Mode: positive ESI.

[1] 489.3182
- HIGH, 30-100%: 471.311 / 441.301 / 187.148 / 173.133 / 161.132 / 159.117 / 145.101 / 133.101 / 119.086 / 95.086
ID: Formula candidates: C24H45N2O8+ (95% of fragment height). Mass differences fit H2O to 471.311. Small ions: 173.133 C13H17+, 159.117 C12H15+, 145.101 C11H13+, 133.101 C10H13+, 119.086 C9H11+, 95.086 C7H11+. Elutes at 4.0 min.

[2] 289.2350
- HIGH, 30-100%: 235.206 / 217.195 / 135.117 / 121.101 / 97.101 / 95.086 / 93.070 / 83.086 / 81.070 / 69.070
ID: Ion C16H33O4+, likely [M+H]+ of C16H32O4; structure open. Elutes at 4.0 min.
Assigned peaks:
  69.070 C5H9+
  81.070 C6H9+
  83.086 C6H11+
  93.070 C7H9+
  95.086 C7H11+
  97.101 C7H13+
  135.117 C10H15+
  217.195 C16H25+ (loss of H8O4)
  235.206 C16H27O+ (loss of 3 H2O)
Ranked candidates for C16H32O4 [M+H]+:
  0.13 10,16-dihydroxyhexadecanoic acid, O=C(O)CCCCCCCCC(O)CCCCCCO
  0.05 9,16-dihydroxy-palmitic acid, O=C(O)CCCCCCCC(O)CCCCCCCO
  0.03 11,16-dihydroxyhexadecanoic acid, O=C(O)CCCCCCCCCC(O)CCCCCO
  0.79 other

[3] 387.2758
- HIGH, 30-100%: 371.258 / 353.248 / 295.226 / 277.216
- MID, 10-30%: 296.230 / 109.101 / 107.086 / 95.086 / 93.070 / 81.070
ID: Ion C21H39O6+, likely [M+H]+ of C21H38O6; structure open. Elutes at 4.0 min.
Assigned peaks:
  81.070 C6H9+
  93.070 C7H9+
  95.086 C7H11+
  107.086 C8H11+
  109.101 C8H13+
  277.216 C18H29O2+
  295.226 C18H31O3+ (loss of C3H8O3)

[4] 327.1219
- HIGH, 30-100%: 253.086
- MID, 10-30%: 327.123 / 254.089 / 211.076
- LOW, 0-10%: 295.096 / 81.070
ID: Ion C19H19O5+, likely [M+H]+ of C19H18O5; structure open. Elutes at 4.1 min.
Assigned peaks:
  81.070 C6H9+
  211.076 C14H11O2+
  253.086 C16H13O3+ (loss of C3H6O2)
  295.096 C18H15O4+ (loss of CH4O)
  327.123 C19H19O5+ (precursor)

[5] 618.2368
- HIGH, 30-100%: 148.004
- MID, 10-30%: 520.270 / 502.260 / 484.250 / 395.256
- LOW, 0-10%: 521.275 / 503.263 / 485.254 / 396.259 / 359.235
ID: [M+Na]+ of C26H45NO10S2; a weak lead is 3-Sulfocholyltaurine, CC(CCC(=O)NCCS(=O)(=O)O)C1CCC2C3C(O)CC4CC(OS(=O)(=O)O)CCC4(C)C3CC(O)C12C or something close to it. Elutes at 4.1 min.
Assigned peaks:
  520.270 C26H43NNaO6S+ (loss of H2O4S)
Ranked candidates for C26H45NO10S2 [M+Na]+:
  0.14 3-Sulfocholyltaurine, CC(CCC(=O)NCCS(=O)(=O)O)C1CCC2C3C(O)CC4CC(OS(=O)(=O)O)CCC4(C)C3CC(O)C12C
  0.09 CC(CCC(=O)NCCS(=O)(=O)O)C1CCC2C3C(OS(=O)(=O)O)CC4CC(O)CCC4(C)C3CC(O)C12C
  0.07 CC(CCC(=O)NCCS(=O)(=O)O)C1CCC2C3C(OS(=O)(=O)O)C(O)C4CC(O)CCC4(C)C3CCC12C
  0.70 other

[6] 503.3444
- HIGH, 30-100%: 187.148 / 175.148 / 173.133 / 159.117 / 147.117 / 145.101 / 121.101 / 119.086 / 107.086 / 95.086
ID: Tentative composition C29H47N2O5+. Another ion of the same compound would help confirm this. Elutes at 4.1 min.
Assigned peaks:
  95.086 C7H11+
  107.086 C8H11+
  119.086 C9H11+
  145.101 C11H13+
  147.117 C11H15+
  159.117 C12H15+
  173.133 C13H17+
  175.148 C13H19+
  187.148 C14H19+

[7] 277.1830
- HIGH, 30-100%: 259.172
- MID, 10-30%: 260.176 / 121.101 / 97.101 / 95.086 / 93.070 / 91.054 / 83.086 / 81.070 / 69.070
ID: Tentative composition C17H25O3+. Elutes at 4.2 min.
Assigned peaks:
  69.070 C5H9+
  81.070 C6H9+
  83.086 C6H11+
  91.054 C7H7+
  93.070 C7H9+
  95.086 C7H11+
  97.101 C7H13+

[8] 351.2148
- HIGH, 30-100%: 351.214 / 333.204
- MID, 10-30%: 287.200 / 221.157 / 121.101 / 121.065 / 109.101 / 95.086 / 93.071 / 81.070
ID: Tentative composition C20H31O5+. Elutes at 4.2 min.
Assigned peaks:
  81.070 C6H9+
  93.071 C7H9+
  95.086 C7H11+
  109.101 C8H13+
  121.065 C8H9O+
  287.200 C19H27O2+ (loss of CH2O2 + H2O)
  333.204 C20H29O4+ (loss of H2O)
  351.214 C20H31O5+ (precursor)

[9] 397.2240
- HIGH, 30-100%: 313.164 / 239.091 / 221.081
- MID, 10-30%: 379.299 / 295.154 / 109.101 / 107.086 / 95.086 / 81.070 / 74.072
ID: Formula candidates: C22H29N4O3+ (95% of fragment height). Small ions: 109.101 C8H13+, 107.086 C8H11+, 95.086 C7H11+, 81.070 C6H9+, 74.072 C2H8N3+. Elutes at 4.2 min.

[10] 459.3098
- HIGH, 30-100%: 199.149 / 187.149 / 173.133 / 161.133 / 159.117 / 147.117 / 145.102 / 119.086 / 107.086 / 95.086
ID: Small ions: 173.133 C13H17+, 161.133 C12H17+, 159.117 C12H15+, 147.117 C11H15+, 145.102 C11H13+, 119.086 C9H11+, 107.086 C8H11+, 95.086 C7H11+. Elutes at 4.2 min.

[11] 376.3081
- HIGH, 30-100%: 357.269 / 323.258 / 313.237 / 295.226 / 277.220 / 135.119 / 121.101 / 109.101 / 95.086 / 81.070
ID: Formula candidates: C20H42NO5+ (81% of fragment height). Small ions: 109.101 C8H13+, 95.086 C7H11+, 81.070 C6H9+. Elutes at 4.2 min.

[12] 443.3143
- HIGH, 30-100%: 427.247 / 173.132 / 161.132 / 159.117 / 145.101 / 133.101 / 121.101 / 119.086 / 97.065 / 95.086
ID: Ion formula C28H43O4+; adduct and structure open. Elutes at 4.3 min.
Assigned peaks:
  95.086 C7H11+
  97.065 C6H9O+
  119.086 C9H11+
  133.101 C10H13+
  145.101 C11H13+
  159.117 C12H15+
  161.132 C12H17+
  173.132 C13H17+

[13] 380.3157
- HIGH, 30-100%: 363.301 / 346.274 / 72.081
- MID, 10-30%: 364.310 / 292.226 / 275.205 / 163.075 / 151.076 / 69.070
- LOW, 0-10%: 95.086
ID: Tentative composition C23H42NO3+. Elutes at 4.3 min.
Assigned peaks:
  69.070 C5H9+
  72.081 C4H10N+
  95.086 C7H11+
  151.076 C9H11O2+
  163.075 C10H11O2+
  292.226 C18H30NO2+ (loss of C5H12O)
  346.274 C22H36NO2+ (loss of CH6O)

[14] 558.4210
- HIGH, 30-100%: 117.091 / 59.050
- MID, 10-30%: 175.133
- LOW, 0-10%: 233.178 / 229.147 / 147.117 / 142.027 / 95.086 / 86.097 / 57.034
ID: [M+NH4]+ of C27H56O10, probably PPG (9), CC(O)COC(C)COC(C)COC(C)COC(C)COC(C)COC(C)COC(C)COC(C)CO. Elutes at 4.3 min.
Assigned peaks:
  57.034 C3H5O+
  59.050 C3H7O+
  95.086 C7H11+
  117.091 C6H13O2+
  147.117 C11H15+
  175.133 C9H19O3+
Ranked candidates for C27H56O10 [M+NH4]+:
  0.86 PPG (9), CC(O)COC(C)COC(C)COC(C)COC(C)COC(C)COC(C)COC(C)COC(C)CO
  0.14 other

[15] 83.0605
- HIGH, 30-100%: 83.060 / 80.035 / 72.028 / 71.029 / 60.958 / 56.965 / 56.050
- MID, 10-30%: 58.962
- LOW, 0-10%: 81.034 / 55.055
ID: Ion formula C4H7N2+; adduct and structure open. This scan alone may not settle the call. Much of the strong signal is not assigned to this ion. Elutes at 4.3 min.

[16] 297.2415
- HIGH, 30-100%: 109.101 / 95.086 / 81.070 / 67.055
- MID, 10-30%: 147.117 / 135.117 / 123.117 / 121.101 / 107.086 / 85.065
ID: Tentatively the lipid FA 18:1;O2 (C18H34O4, [M+H-H2O]+). Elutes at 4.3 min.
Assigned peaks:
  67.055 C5H7+
  81.070 C6H9+
  85.065 C5H9O+
  95.086 C7H11+
  107.086 C8H11+
  109.101 C8H13+
  123.117 C9H15+
  135.117 C10H15+
  147.117 C11H15+

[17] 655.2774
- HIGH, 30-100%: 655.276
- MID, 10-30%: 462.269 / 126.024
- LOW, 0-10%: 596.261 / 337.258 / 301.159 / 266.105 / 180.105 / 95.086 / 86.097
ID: Small ions: 95.086 C7H11+, 86.097 C5H12N+. Elutes at 4.3 min.

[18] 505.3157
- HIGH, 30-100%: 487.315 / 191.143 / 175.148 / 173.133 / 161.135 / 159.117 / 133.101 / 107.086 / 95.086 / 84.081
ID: Small ions: 173.133 C13H17+, 159.117 C12H15+, 133.101 C10H13+, 107.086 C8H11+, 95.086 C7H11+, 84.081 C5H10N+. Elutes at 4.3 min.

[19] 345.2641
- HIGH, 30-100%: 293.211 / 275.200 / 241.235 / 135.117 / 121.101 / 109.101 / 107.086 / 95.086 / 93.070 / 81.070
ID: Small ions: 135.117 C10H15+, 109.101 C8H13+, 107.086 C8H11+, 95.086 C7H11+, 93.070 C7H9+, 81.070 C6H9+. Elutes at 4.3 min.

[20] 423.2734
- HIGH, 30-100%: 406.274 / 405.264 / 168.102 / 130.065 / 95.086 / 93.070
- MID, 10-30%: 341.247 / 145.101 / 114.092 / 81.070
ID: Ion C24H39O6+, likely [M+H]+ of C24H38O6; structure open. This scan alone may not settle the call. Elutes at 4.3 min.
Assigned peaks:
  81.070 C6H9+
  93.070 C7H9+
  95.086 C7H11+
  145.101 C11H13+
  341.247 C23H33O2+ (loss of CH6O4)
  405.264 C24H37O5+ (loss of H2O)

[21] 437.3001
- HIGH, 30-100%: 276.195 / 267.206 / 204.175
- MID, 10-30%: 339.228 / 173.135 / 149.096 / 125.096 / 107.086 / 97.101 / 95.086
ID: Formula candidates: C24H41N2O5+ (88% of fragment height). Small ions: 107.086 C8H11+, 97.101 C7H13+, 95.086 C7H11+. Elutes at 4.3 min.

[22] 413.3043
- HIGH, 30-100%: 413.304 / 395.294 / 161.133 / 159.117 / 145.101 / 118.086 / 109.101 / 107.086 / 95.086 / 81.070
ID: Formula candidates: C22H41N2O5+ (96% of fragment height). Mass differences fit H2O to 395.294. Small ions: 161.133 C12H17+, 159.117 C12H15+, 145.101 C11H13+, 118.086 C5H12NO2+, 109.101 C8H13+, 107.086 C8H11+, 95.086 C7H11+, 81.070 C6H9+. Elutes at 4.3 min.

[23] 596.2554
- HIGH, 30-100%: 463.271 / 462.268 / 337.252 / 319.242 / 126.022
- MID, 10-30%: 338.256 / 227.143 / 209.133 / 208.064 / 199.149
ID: [M+H]+ of C26H45NO10S2; a weak lead is 3-Sulfocholyltaurine, CC(CCC(=O)NCCS(=O)(=O)O)C1CCC2C3C(O)CC4CC(OS(=O)(=O)O)CCC4(C)C3CC(O)C12C or something close to it. Class: Steroids and steroid derivatives. Elutes at 4.3 min.
Assigned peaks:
  126.022 C2H8NO3S+
  199.149 C15H19+
  208.064 C7H14NO4S+
  209.133 C16H17+
  227.143 C16H19O+
  319.242 C24H31+
  337.252 C24H33O+
Ranked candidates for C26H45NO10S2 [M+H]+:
  0.40 3-Sulfocholyltaurine, CC(CCC(=O)NCCS(=O)(=O)O)C1CCC2C3C(O)CC4CC(OS(=O)(=O)O)CCC4(C)C3CC(O)C12C
  0.13 CC(CCC(=O)NCCS(=O)(=O)O)C1CCC2C3C(OS(=O)(=O)O)CC4CC(O)CCC4(C)C3CC(O)C12C
  0.06 CC(CCC(=O)NCCS(=O)(=O)O)C1CCC2C3C(OS(=O)(=O)O)C(O)C4CC(O)CCC4(C)C3CCC12C
  0.41 other

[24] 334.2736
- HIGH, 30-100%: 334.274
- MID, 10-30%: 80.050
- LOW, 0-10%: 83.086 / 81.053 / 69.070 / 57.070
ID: Likely 16-pyridin-1-ium-1-ylhexadecanoic acid, O=C(O)CCCCCCCCCCCCCCC[n+]1ccccc1 or a close isomer (C21H36NO2, [M]+). Elutes at 4.3 min.
Assigned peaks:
  57.070 C4H9+
  69.070 C5H9+
  80.050 C5H6N+
  83.086 C6H11+
  334.274 C21H36NO2+ (precursor)
Ranked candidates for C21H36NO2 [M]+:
  0.73 16-pyridin-1-ium-1-ylhexadecanoic acid, O=C(O)CCCCCCCCCCCCCCC[n+]1ccccc1
  0.27 other

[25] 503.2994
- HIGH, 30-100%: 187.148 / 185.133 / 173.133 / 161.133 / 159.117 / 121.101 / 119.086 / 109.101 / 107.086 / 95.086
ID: Tentative composition C29H43O7+. This scan alone may not settle the call. Elutes at 4.4 min.
Assigned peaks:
  95.086 C7H11+
  107.086 C8H11+
  109.101 C8H13+
  119.086 C9H11+
  159.117 C12H15+
  161.133 C12H17+
  173.133 C13H17+
  185.133 C14H17+
  187.148 C14H19+

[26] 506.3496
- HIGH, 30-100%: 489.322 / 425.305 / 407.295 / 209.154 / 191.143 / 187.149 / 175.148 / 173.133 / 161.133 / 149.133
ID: Ion C29H48NO6+, likely [M+NH4]+ of C29H44O6; structure open. This scan alone may not settle the call. Elutes at 4.4 min.
Assigned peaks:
  149.133 C11H17+
  161.133 C12H17+
  173.133 C13H17+
  175.148 C13H19+
  187.149 C14H19+
  191.143 C13H19O+
  209.154 C13H21O2+
  407.295 C28H39O2+ (loss of CH9NO4)
  425.305 C28H41O3+ (loss of CH7NO3)
  489.322 C29H45O6+ (loss of NH3)
Ranked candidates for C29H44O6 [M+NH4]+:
  0.20 CC1(C)CCC2(C(=O)O)CCC3=C(CCC4C3(C)CCC3C4(C)CC(O)C(O)C3(C)C(=O)O)C2C1
  0.03 CC1(C)CC2C3=CCC4C(C)(CC(=O)O)C(C(C)(C)C(=O)O)CCC4(C)C3(C)CCC2(C(=O)O)C1
  0.77 other

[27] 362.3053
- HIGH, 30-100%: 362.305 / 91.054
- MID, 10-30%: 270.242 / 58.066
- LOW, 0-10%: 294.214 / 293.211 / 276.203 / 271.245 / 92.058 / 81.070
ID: Likely C[N+](C)(CCCCCCCCCCCCCC(=O)O)Cc1ccccc1 or a close isomer (C23H40NO2, [M]+). Class: Benzene and substituted derivatives. Elutes at 4.4 min.
Assigned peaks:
  58.066 C3H8N+
  81.070 C6H9+
  91.054 C7H7+
  270.242 C16H32NO2+ (loss of C7H8)
  362.305 C23H40NO2+ (precursor)
Ranked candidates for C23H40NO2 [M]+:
  0.74 C[N+](C)(CCCCCCCCCCCCCC(=O)O)Cc1ccccc1
  0.26 other

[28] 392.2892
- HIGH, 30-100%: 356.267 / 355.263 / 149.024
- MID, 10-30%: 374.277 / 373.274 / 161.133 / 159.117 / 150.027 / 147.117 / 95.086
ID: Mass differences fit H2O to 374.277, 2 H2O to 356.267. Small ions: 161.133 C12H17+, 159.117 C12H15+, 147.117 C11H15+, 95.086 C7H11+. Elutes at 4.4 min.

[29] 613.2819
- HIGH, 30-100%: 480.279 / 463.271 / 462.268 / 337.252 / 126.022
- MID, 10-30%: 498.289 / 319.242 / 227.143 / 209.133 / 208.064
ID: [M+NH4]+ of C26H45NO10S2; a weak lead is 3-Sulfocholyltaurine, CC(CCC(=O)NCCS(=O)(=O)O)C1CCC2C3C(O)CC4CC(OS(=O)(=O)O)CCC4(C)C3CC(O)C12C or something close to it. Elutes at 4.4 min.
Assigned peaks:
  126.022 C2H8NO3S+
  208.064 C7H14NO4S+
  227.143 C16H19O+
  498.289 C23H48NO6S2+
Ranked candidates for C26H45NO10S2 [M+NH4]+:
  0.28 3-Sulfocholyltaurine, CC(CCC(=O)NCCS(=O)(=O)O)C1CCC2C3C(O)CC4CC(OS(=O)(=O)O)CCC4(C)C3CC(O)C12C
  0.14 CC(CCC(=O)NCCS(=O)(=O)O)C1CCC2C3C(OS(=O)(=O)O)CC4CC(O)CCC4(C)C3CC(O)C12C
  0.03 CC(CCC(=O)NCCS(=O)(=O)O)C1CCC2C3C(O)CC4CC(O)CCC4(C)C3CC(OS(=O)(=O)O)C12C (in silico)
  0.55 other

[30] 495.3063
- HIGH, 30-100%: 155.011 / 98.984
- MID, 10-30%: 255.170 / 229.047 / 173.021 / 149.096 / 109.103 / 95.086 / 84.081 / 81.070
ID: Small ions: 109.103 C8H13+, 95.086 C7H11+, 84.081 C5H10N+, 81.070 C6H9+. Elutes at 4.4 min.

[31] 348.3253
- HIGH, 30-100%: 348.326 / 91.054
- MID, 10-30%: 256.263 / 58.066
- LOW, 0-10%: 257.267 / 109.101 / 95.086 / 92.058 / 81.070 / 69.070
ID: Ion C23H42NO+, likely [M]+ of C23H42NO; structure open. Elutes at 4.4 min.
Assigned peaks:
  58.066 C3H8N+
  69.070 C5H9+
  81.070 C6H9+
  91.054 C7H7+
  95.086 C7H11+
  109.101 C8H13+
  256.263 C16H34NO+ (loss of C7H8)
  348.326 C23H42NO+ (precursor)
Ranked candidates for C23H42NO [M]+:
  0.08 CCCCCCCCCCCCC(O)C[N+](C)(C)Cc1ccccc1 (in silico)
  0.03 CC(O)CCCCCCCCCCCC[N+](C)(C)Cc1ccccc1 (in silico)
  0.89 other

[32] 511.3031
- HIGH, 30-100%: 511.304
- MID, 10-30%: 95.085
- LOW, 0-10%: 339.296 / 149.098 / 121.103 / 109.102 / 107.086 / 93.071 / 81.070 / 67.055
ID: Small ions: 109.102 C8H13+, 107.086 C8H11+, 95.085 C7H11+, 93.071 C7H9+, 81.070 C6H9+, 67.055 C5H7+. Elutes at 4.4 min.

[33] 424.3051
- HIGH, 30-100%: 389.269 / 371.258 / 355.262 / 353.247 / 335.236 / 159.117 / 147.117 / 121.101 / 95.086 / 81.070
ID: Ion C24H42NO5+, likely [M+NH4]+ of C24H38O5; structure open. This scan alone may not settle the call. Elutes at 4.4 min.
Assigned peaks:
  81.070 C6H9+
  95.086 C7H11+
  147.117 C11H15+
  159.117 C12H15+
  335.236 C24H31O+ (loss of H11NO4)
  353.247 C24H33O2+ (loss of H9NO3)
  371.258 C24H35O3+ (loss of 2 H2O + NH3)
  389.269 C24H37O4+ (loss of H2O + NH3)
Ranked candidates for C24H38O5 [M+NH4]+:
  0.15 C=CCCC=CC=CCCCCCCC1CCC(C2CCC(CC(=O)O)OO2)O1
  0.04 CC1=CC2CC(C)C3(C)CC(C4(C)CCC(C(C)C(=O)O)OO4)OC3(C)C2CC1
  0.03 CC1=CC2CC3(C)OC(C4(C)CCC(C(C)C(=O)O)OO4)CC3C(C)(C)C2CC1
  0.78 other

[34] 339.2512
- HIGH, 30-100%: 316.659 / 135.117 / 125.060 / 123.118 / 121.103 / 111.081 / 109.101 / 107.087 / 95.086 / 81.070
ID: Ion C20H35O4+, likely [M+H]+ of C20H34O4; structure open. Elutes at 4.4 min.
Assigned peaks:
  81.070 C6H9+
  95.086 C7H11+
  107.087 C8H11+
  109.101 C8H13+
  111.081 C7H11O+
  125.060 C7H9O2+
  135.117 C10H15+

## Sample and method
Sample origin: Mus musculus
Mass spectrometer: Q-Exactive
Study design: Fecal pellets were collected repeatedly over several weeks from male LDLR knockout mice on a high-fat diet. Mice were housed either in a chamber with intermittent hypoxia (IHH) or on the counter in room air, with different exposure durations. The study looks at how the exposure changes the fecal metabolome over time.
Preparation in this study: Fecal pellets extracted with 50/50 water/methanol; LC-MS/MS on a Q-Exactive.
Run details: time: collection 1; setting: On counter; material: feces; treatment: room air control; dose: 8 weeks; genotype: LDLR knockout; extract: 50/50 water/methanol; medium: high-fat diet; latitude and longitude as deposited: 32.84 N, 117.26 W; cage: 3
Study: Mouse Fecal Metabolites
Tags: Mouse, Fecal, Feces
Accession: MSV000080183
